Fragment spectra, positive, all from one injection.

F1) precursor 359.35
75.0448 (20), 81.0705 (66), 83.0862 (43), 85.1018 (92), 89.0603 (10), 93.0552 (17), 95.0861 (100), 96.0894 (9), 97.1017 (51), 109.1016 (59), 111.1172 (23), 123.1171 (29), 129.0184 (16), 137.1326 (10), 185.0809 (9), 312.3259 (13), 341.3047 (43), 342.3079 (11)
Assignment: By mass alone: 137.1326 C10H17+, 123.1171 C9H15+, 111.1172 C8H15+, 109.1016 C8H13+, 97.1017 C7H13+, 95.0861 C7H11+, 93.0552 C3H9O3+, 89.0603 C4H9O2+, 85.1018 C6H13+, 83.0862 C6H11+, 81.0705 C6H9+, 75.0448 C3H7O2+. Retention time: 45.7 min.

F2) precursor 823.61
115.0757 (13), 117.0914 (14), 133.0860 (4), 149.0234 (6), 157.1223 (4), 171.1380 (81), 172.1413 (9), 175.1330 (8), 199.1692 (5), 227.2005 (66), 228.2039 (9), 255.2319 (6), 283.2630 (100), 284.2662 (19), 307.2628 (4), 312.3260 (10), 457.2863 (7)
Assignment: By mass alone: 117.0914 C6H13O2+, 115.0757 C6H11O2+. Retention time: 45.7 min.

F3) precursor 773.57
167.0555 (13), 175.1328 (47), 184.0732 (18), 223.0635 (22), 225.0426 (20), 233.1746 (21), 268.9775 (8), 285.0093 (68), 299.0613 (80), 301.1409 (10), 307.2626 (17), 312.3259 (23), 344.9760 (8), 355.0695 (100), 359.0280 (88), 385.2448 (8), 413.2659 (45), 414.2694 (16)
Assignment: Reads as siloxane background ion. (p = 0.95). Retention time: 45.7 min.

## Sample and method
Organism or sample type: Theonella swinhoei
MS platform: Q Exactive
Preparation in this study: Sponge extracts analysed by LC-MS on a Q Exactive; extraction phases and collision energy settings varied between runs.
Project: Theonella swinhoei (white chemotype)
